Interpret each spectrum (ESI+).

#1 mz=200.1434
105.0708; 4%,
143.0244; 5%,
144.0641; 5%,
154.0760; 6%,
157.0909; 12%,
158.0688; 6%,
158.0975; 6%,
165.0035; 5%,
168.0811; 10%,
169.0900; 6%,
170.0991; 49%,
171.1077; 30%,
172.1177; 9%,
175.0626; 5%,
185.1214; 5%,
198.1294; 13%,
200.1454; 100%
Ion formula probably C14H18N+. The call may need more than this one scan. Eluted at 0.1 min.

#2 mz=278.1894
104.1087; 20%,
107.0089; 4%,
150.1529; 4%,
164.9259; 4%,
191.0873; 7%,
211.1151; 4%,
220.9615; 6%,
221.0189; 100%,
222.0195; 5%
Ion formula probably C20H24N+. A better scan would help confirm this. Some main peaks are unassigned, so the spectrum may be mixed. Eluted at 0.2 min.

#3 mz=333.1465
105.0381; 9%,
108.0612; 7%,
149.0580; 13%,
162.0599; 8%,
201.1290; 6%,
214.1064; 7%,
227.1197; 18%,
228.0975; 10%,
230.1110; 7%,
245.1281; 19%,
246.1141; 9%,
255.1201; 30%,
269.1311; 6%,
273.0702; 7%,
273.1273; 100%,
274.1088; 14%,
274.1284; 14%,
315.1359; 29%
Precursor loses H2O to 315.1359, C2H4O2 to 273.1273. Formula candidates: C14H25N2O5S+ (88% of fragment height). Eluted at 2.5 min.

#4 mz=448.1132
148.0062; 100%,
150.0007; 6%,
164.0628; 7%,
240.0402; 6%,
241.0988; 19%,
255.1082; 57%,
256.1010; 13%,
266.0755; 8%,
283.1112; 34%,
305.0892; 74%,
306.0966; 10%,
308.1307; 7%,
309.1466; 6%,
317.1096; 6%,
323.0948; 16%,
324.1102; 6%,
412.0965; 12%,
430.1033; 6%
Precursor loses 2 H2O to 412.0965. Eluted at 2.9 min.

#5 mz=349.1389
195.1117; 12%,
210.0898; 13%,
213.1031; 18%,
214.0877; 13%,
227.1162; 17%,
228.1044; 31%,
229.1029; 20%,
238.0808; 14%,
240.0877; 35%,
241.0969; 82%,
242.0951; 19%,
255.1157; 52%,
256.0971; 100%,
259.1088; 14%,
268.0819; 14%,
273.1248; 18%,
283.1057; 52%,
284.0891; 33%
Formula candidates: C17H21N2O6+ (96% of fragment height). Top candidate: [M+H]+ of C17H20N2O6. Under C17H21N2O6+: main product ions: 284.0891 C16H14NO4+, 283.1057 C16H15N2O3+, 273.1248 C15H17N2O3+, 268.0819 C12H14NO6+, 259.1088 C14H15N2O3+, 256.0971 C15H14NO3+, 255.1157 C15H15N2O2+, 241.0969 C14H13N2O2+, 240.0877 C11H14NO5+, 228.1044 C14H14NO2+, 227.1162 C14H15N2O+, 214.0877 C13H12NO2+, 213.1031 C13H13N2O+, 210.0898 C14H12NO+, 195.1117 C10H15N2O2+. Eluted at 3.3 min.

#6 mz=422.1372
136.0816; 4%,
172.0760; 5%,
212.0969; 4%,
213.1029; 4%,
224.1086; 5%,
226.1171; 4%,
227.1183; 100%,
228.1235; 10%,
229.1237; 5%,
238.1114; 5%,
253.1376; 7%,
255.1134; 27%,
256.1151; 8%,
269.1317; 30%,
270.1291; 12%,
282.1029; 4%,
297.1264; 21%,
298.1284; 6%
Formula candidates: C19H24N3O6S+ (94% of fragment height). Eluted at 3.3 min.

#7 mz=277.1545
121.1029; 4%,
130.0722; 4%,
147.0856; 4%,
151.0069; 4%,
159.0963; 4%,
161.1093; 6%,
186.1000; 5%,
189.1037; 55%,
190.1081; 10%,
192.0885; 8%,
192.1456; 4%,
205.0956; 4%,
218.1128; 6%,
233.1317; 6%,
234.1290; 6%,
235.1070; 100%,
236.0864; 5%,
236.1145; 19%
Precursor loses C3H6 to 235.1070. Formula candidates: C15H21N2O3+ (67% of fragment height). Top candidate: [M+H]+ of C15H20N2O3. Under C15H21N2O3+: main product ions: 235.1070 C12H15N2O3+, 189.1037 C11H13N2O+, 121.1029 C9H13+. Eluted at 3.4 min.

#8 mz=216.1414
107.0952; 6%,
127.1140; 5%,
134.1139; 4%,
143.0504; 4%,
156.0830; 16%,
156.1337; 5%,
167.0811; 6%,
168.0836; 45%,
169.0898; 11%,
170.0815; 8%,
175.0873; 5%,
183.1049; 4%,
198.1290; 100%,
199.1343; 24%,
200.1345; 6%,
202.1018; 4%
Formula candidates: C11H22NOS+ (38% of fragment height). Eluted at 3.5 min.

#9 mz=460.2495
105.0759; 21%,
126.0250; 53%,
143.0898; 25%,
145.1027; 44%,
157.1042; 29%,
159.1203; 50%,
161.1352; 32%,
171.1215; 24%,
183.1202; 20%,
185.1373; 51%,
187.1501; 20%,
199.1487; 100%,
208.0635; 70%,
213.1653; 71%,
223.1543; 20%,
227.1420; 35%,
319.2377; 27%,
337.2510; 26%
Ion formula probably C26H38NO4S+. Possibly formed in the source. Eluted at 3.9 min.
Assigned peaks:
  m/z 143.0898 C8H15S+
  m/z 157.1042 C9H17S+
  m/z 159.1203 C9H19S+
  m/z 161.1352 C9H21S+
  m/z 171.1215 C10H19S+
  m/z 183.1202 C11H19S+
  m/z 185.1373 C11H21S+
  m/z 199.1487 C15H19+
  m/z 208.0635 C7H14NO4S+
  m/z 227.1420 C16H19O+
  m/z 337.2510 C24H33O+

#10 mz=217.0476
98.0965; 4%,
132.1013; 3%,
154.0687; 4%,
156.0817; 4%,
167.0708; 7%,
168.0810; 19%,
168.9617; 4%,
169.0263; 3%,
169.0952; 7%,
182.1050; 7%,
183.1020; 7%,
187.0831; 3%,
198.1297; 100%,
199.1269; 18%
The ion is C10H10NaO4+. Another ion of the same compound would help confirm this. Some main peaks are unassigned, so the spectrum may be mixed. Eluted at 4.0 min.

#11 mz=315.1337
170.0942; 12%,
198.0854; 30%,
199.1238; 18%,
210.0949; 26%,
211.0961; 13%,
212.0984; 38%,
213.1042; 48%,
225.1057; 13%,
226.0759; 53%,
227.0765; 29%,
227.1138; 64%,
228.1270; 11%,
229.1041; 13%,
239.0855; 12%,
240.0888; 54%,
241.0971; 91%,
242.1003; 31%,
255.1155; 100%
Likely formula C17H18N2O4 ([M+H]+, ion C17H19N2O4+). Eluted at 4.6 min.
Assigned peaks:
  m/z 199.1238 C13H15N2+
  m/z 213.1042 C13H13N2O+
  m/z 241.0971 C14H13N2O2+ (loss of C3H6O2)
  m/z 255.1155 C15H15N2O2+ (loss of C2H4O2)

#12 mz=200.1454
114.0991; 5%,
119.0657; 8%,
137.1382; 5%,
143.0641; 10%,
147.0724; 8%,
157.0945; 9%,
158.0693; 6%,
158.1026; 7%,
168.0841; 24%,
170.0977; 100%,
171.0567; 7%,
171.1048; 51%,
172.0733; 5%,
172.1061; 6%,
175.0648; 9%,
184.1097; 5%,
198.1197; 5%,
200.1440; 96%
Likely formula C14H17N ([M+H]+, ion C14H18N+). A better scan would help confirm this. Eluted at 5.3 min.
Assigned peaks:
  m/z 170.0977 C12H12N+ (loss of C2H6)
  m/z 200.1440 C14H18N+ precursor

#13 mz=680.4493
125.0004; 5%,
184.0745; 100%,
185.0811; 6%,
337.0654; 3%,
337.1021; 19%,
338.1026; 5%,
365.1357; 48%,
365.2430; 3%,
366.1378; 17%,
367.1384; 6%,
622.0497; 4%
Likely formula C34H66NO10P ([M+H]+, ion C34H67NO10P+). Likely class: Glycerophospholipids. Eluted at 6.6 min.
Assigned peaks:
  m/z 125.0004 C2H6O4P+
  m/z 185.0811 C9H13O4+

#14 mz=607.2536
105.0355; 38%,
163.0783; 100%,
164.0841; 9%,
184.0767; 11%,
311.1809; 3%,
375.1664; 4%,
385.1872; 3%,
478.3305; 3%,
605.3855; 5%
Ion formula probably C34H39O10+. Another ion of the same compound would help confirm this. Some main peaks are unassigned, so the spectrum may be mixed. Eluted at 7.0 min.

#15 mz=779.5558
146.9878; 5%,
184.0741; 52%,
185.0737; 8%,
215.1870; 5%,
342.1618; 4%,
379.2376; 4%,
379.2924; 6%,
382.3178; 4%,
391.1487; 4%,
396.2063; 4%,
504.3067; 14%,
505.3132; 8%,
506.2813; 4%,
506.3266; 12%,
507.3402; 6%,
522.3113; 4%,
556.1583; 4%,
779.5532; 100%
Ion formula probably C40H80N2O10P+. Eluted at 7.4 min.
Assigned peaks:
  m/z 504.3067 C25H47NO7P+
  m/z 779.5532 C40H80N2O10P+ precursor

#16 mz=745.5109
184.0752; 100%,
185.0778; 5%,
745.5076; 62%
Tentatively the lipid PS O-33:4 (C39H70NO9P, [M+NH4]+). Eluted at 7.5 min.

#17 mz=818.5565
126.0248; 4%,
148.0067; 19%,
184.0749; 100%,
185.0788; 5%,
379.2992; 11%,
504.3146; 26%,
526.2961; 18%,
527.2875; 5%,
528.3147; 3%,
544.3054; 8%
Ion formula probably C45H82NNaO8P+. Likely class: Glycerophospholipids. A better scan would help confirm this. Eluted at 8.2 min.
Assigned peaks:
  m/z 504.3146 C25H47NO7P+

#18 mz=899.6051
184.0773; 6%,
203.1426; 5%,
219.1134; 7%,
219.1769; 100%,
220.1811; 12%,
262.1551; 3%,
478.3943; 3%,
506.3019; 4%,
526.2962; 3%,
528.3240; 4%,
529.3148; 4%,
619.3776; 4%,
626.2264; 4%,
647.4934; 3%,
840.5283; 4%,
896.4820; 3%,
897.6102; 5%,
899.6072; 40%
Ion formula probably C56H83O9+. Eluted at 8.6 min.
Assigned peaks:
  m/z 203.1426 C14H19O+
  m/z 219.1769 C15H23O+
  m/z 899.6072 C56H83O9+ precursor
Possible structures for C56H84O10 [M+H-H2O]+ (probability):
  CC(C)(C)c1cc(CCC(=O)OCC(CO)(COC(=O)CCc2cc(C(C)(C)C)c(O)c(C(C)(C)C)c2)COC(=O)CCc2cc(C(C)(C)C)c(O)c(C(C)(C)C)c2)cc(C(C)(C)C)c1O (0.32)
  not listed (0.68)

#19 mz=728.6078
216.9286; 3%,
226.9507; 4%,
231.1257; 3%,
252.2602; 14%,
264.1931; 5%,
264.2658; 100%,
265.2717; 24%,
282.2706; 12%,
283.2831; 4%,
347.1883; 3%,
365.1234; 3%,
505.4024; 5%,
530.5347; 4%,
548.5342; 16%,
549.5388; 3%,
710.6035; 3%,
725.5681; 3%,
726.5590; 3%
Likely the lipid HexCer 36:1;O2 (C42H81NO8, [M+H]+). Eluted at 9.1 min.
Assigned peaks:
  m/z 264.2658 C18H34N+
  m/z 530.5347 C36H68NO+

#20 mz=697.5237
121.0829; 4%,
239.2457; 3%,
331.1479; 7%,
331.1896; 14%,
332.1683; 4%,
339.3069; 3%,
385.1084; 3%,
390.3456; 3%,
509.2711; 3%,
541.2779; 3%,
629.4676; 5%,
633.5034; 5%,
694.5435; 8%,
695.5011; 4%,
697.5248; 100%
Ion formula probably C37H75N2NaO6P+. A better scan would help confirm this. Eluted at 9.1 min.

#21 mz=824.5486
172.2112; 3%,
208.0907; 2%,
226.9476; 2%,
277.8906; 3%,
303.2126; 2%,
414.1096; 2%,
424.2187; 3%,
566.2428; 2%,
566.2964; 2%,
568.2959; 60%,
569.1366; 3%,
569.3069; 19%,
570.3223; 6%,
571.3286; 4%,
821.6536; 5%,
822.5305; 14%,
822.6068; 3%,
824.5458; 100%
Ion formula probably C45H79NO10P+. A better scan would help confirm this. Eluted at 10.8 min.

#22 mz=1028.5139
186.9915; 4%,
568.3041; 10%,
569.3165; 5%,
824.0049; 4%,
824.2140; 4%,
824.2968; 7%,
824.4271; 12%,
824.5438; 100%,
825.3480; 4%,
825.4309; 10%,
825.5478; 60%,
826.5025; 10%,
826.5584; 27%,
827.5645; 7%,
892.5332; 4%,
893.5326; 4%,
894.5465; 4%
Ion formula probably C48H79NNaO21+. Another ion of the same compound would help confirm this. Eluted at 11.8 min.
Assigned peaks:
  m/z 568.3041 C27H47NNaO10+

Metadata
Source given for the study: animalia
MS platform: maXis
Preparation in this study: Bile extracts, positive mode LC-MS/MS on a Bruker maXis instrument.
Method: positive mode LC-MS/MS, maXis
Material: bile
Data set: Bile Extracts from over 1600 animals Positive mode
Keywords: Bile Acids, Animals, Bile Salts
